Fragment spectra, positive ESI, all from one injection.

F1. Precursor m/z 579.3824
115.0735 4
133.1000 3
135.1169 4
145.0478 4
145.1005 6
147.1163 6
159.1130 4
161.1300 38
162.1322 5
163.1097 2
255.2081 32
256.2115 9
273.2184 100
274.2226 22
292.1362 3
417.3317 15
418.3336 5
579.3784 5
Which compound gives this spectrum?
[M+H]+ of C33H54O8; probably Timosaponin a1, CC1CCC2(OC1)OC1CC3C4CCC5CC(OC6OC(CO)C(O)C(O)C6O)CCC5(C)C4CCC3(C)C1C2C or a near isomer. RT 6.9 min.
Peaks:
145.1005 C11H13+
147.1163 C11H15+
255.2081 C19H27+
273.2184 C19H29O+
417.3317 C27H45O3+ loss of C6H10O5
Structure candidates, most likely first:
Timosaponin a1, CC1CCC2(OC1)OC1CC3C4CCC5CC(OC6OC(CO)C(O)C(O)C6O)CCC5(C)C4CCC3(C)C1C2C as [M+H]+: 10%
Asparagoside B, CC(CCC1(O)OC2CC3C4CCC5CC(O)CCC5(C)C4CCC3(C)C2C1C)COC1OC(CO)C(O)C(O)C1O as [M+H-H2O]+: 7%
something else: 83%

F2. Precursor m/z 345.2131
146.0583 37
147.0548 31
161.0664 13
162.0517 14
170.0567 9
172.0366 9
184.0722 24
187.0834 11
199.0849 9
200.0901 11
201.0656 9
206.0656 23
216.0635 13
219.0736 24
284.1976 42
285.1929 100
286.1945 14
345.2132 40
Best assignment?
C20H29N2O3+; most likely C20H28N2O3 as [M+H]+. No structure assigned. RT 7.3 min.
Peaks:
146.0583 C9H8NO+ loss of C11H21NO2
147.0548 C8H7N2O+ loss of C12H22O2
199.0849 C12H11N2O+ loss of C8H18O2
201.0656 C11H9N2O2+ loss of C9H20O
216.0635 C12H10NO3+ loss of C8H19N
284.1976 C19H26NO+ loss of CH3NO2
285.1929 C18H25N2O+ loss of C2H4O2

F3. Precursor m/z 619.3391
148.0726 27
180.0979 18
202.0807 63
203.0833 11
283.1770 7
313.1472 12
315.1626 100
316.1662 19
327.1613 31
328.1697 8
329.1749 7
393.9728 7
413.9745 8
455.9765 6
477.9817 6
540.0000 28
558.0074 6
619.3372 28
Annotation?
Tentatively Stercobilinogen, CCC1C(=O)NC(Cc2[nH]c(Cc3[nH]c(CC4NC(=O)C(C)C4CC)c(C)c3CCC(=O)O)c(CCC(=O)O)c2C)C1C (C33H48N4O6, [M+Na]+). This scan alone may not settle the call. RT 7.5 min.
Structure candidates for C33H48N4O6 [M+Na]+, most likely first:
Stercobilinogen, CCC1C(=O)NC(Cc2[nH]c(Cc3[nH]c(CC4NC(=O)C(C)C4CC)c(C)c3CCC(=O)O)c(CCC(=O)O)c2C)C1C: 67%
something else: 33%

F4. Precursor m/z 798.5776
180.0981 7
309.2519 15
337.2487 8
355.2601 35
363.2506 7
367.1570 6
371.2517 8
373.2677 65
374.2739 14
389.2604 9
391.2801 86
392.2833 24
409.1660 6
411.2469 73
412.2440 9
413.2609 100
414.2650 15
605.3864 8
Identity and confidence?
Best ion formula, uncertain: C48H80NO8+. This ion alone may not settle the call. RT 8.0 min.
Peaks:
337.2487 C24H33O+
355.2601 C24H35O2+
363.2506 C22H35O4+
391.2801 C24H39O4+
409.1660 C24H25O6+

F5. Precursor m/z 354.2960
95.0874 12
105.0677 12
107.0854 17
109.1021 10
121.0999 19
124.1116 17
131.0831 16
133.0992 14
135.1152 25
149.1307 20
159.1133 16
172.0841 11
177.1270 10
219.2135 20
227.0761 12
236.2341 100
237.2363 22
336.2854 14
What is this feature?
Mass differences fit H2O to 336.2854. By mass alone: 109.1021 C8H13+, 95.0874 C7H11+. RT 7.4 min.

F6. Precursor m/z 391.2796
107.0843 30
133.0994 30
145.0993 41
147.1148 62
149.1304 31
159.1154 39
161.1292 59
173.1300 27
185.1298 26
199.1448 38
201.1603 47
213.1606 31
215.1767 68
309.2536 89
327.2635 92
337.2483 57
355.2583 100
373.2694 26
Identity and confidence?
Best ion formula, uncertain: C24H39O4+. This scan alone may not settle the call. Some main peaks are unassigned, so the spectrum may be mixed. RT 7.5 min.

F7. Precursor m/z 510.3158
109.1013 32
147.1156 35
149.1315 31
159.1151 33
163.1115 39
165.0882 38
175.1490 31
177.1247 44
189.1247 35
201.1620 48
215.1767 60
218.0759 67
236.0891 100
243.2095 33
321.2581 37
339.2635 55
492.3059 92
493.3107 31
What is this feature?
Best ion formula, uncertain: C31H44NO5+. RT 8.2 min.
Peaks:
109.1013 C8H13+
147.1156 C11H15+
149.1315 C11H17+
159.1151 C12H15+
163.1115 C11H15O+
175.1490 C13H19+
201.1620 C15H21+
236.0891 C12H14NO4+
243.2095 C18H27+
321.2581 C24H33+ loss of C7H11NO5
492.3059 C31H42NO4+ loss of H2O
Structure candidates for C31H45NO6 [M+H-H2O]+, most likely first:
CC(CCC(=O)Nc1ccc(O)c(C(=O)O)c1)C1CCC2C3CCC4CC(O)CCC4(C)C3CC(O)C12C (in silico): 20%
something else: 80%

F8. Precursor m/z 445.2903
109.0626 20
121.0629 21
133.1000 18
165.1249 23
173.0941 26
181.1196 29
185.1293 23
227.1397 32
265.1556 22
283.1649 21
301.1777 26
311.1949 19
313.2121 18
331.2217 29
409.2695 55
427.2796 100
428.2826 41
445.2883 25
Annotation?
Composition C27H41O5+; not identified further. This scan alone may not settle the call. Some main peaks are unassigned, so the spectrum may be mixed. RT 8.0 min.

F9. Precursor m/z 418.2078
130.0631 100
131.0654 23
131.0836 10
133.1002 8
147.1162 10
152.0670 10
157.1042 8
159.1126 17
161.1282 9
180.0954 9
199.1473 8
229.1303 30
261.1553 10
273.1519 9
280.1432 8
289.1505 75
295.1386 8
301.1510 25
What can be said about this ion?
Best ion formula, uncertain: C25H28N3O3+. This scan alone may not settle the call. Some main peaks are unassigned, so the spectrum may be mixed. RT 7.6 min.

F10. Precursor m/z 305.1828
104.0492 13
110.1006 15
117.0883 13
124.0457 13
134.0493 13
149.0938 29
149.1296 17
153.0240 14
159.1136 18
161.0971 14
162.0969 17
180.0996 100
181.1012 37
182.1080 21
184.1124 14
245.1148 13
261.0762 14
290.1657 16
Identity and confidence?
No confident match or formula. RT 7.1 min.

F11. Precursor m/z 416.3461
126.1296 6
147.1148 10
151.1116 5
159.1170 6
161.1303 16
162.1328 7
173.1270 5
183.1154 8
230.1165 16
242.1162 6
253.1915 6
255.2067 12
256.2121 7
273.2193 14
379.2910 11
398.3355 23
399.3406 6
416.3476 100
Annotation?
Mass differences fit H2O to 398.3355. By mass alone: 126.1296 C8H16N+. RT 6.8 min.

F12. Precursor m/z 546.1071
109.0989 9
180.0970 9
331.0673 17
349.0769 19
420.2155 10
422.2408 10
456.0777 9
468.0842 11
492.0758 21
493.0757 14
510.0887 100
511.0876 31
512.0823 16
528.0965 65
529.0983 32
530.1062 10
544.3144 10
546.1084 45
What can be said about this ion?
Mass differences fit H2O to 528.0965, 2 H2O to 510.0887, 3 H2O to 492.0758. Candidate ion formulas, none certain: C25H24NO11S+, score 0.54. Assuming C25H24NO11S+: fragments: 528.0965 C25H22NO10S+, 510.0887 C25H20NO9S+, 493.0757 C22H21O11S+, 492.0758 C25H18NO8S+, 456.0777 C22H18NO8S+. RT 7.1 min.

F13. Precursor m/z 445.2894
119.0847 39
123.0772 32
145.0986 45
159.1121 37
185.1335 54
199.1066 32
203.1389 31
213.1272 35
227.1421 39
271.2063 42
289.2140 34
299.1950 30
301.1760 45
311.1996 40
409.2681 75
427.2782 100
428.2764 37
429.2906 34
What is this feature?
Mass differences fit H2O to 427.2782, 2 H2O to 409.2681. Candidate ion formulas, none certain: C22H41N2O7+, score 0.52. If right, neutral C22H40N2O7, [M+H]+. Assuming C22H41N2O7+: peaks explained: 427.2782 C22H39N2O6+, 409.2681 C22H37N2O5+, 301.1760 C14H25N2O5+, 299.1950 C15H27N2O4+, 271.2063 C19H27O+, 227.1421 C16H19O+, 213.1272 C15H17O+, 203.1389 C9H19N2O3+, 199.1066 C9H15N2O3+, 185.1335 C14H17+, 159.1121 C7H15N2O2+, 145.0986 C6H13N2O2+, 123.0772 C3H11N2O3+, 119.0847 C9H11+. RT 7.5 min.

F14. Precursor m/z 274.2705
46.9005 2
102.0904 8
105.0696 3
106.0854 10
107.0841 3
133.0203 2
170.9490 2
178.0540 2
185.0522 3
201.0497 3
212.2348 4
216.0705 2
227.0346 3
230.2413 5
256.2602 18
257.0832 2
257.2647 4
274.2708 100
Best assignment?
Composition C16H36NO2+; not identified further. This scan alone may not settle the call. RT 7.0 min.

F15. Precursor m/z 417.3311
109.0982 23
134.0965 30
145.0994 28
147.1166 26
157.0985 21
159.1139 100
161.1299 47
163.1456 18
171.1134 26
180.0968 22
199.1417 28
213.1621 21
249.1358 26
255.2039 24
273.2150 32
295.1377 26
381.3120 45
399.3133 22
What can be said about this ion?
Mass differences fit 2 H2O to 381.3120. Candidate ion formulas, none certain: C22H45N2O5+, score 0.26. RT 7.3 min.

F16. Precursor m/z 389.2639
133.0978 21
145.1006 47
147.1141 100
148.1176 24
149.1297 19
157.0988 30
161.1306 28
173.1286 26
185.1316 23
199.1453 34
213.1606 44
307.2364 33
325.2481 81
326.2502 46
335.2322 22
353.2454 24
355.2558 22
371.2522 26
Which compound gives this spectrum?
Best ion formula, uncertain: C24H37O4+. This scan alone may not settle the call. Some main peaks are unassigned, so the spectrum may be mixed. RT 8.2 min.

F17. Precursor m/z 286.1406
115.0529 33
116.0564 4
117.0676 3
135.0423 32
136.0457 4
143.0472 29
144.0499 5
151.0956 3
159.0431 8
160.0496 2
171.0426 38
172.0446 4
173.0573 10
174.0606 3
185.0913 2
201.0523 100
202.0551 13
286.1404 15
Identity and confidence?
Composition C17H20NO3+; not identified further. This scan alone may not settle the call. RT 7.6 min.
Peaks:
115.0529 C9H7+ loss of C8H13NO3
135.0423 C8H7O2+ loss of C9H13NO
159.0431 C10H7O2+ loss of C7H13NO
171.0426 C11H7O2+ loss of C6H13NO
201.0523 C12H9O3+ loss of C5H11N

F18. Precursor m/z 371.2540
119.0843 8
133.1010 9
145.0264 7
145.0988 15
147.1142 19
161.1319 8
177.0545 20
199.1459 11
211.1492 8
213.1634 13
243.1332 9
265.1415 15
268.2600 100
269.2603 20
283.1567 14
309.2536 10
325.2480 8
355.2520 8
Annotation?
Composition C24H35O3+; not identified further. This scan alone may not settle the call. Some main peaks are unassigned, so the spectrum may be mixed. RT 8.0 min.

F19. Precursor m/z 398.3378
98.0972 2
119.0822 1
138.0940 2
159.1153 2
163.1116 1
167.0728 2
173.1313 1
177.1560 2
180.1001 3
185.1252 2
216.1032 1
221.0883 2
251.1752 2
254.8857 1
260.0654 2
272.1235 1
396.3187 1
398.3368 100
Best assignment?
Best ion formula, uncertain: C27H44NO+. This scan alone may not settle the call. RT 6.6 min.

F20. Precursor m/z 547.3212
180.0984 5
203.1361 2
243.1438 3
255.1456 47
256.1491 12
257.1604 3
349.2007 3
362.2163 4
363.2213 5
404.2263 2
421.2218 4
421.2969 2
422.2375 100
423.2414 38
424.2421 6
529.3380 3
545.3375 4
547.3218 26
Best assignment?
C32H43N4O4+; most likely C32H42N4O4 as [M+H]+. No structure assigned. Class: Tetrapyrroles and derivatives. RT 6.9 min.
Peaks:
180.0984 C5H14N3O4+
255.1456 C11H19N4O3+
363.2213 C22H27N4O+ loss of C10H16O3
421.2218 C24H29N4O3+ loss of C8H14O
547.3218 precursor

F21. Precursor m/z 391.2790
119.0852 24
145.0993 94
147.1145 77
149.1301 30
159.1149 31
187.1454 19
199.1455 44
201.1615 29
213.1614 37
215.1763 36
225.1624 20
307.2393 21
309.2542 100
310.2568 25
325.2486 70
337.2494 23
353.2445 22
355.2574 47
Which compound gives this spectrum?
Composition C24H39O4+; not identified further. This scan alone may not settle the call. Some main peaks are unassigned, so the spectrum may be mixed. RT 8.0 min.

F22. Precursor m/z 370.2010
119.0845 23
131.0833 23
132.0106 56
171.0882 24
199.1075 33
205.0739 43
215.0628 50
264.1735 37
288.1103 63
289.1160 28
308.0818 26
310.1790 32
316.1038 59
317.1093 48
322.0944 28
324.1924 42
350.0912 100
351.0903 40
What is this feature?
Best ion formula, uncertain: C19H32NO4S+. This scan alone may not settle the call. Some main peaks are unassigned, so the spectrum may be mixed. RT 7.2 min.

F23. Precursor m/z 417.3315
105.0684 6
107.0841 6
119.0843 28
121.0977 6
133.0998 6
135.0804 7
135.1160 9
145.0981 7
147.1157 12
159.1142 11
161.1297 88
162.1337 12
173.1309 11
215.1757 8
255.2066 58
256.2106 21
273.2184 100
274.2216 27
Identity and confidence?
Candidate ion formulas, none certain: C22H45N2O5+, score 0.27. RT 8.1 min.

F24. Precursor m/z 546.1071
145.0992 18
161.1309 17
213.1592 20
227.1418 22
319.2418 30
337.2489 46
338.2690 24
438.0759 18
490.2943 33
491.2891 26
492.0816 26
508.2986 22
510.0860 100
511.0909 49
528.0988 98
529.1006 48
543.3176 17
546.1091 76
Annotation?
Mass differences fit H2O to 528.0988, 2 H2O to 510.0860. RT 7.6 min.

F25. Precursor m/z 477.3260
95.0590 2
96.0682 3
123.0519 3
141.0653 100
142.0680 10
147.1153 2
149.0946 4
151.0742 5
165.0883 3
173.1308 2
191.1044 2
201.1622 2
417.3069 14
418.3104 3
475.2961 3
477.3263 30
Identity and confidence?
Best ion formula, uncertain: C27H45N2O5+. This scan alone may not settle the call. RT 7.7 min.
Peaks:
141.0653 C6H9N2O2+
151.0742 C9H11O2+
417.3069 C25H41N2O3+ loss of C2H4O2

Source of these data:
Sample origin: Homo sapiens
Acquired on: maXis
Study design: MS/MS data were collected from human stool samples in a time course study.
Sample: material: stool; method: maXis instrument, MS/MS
Dataset: Human Stool Study from Human Stool
MassIVE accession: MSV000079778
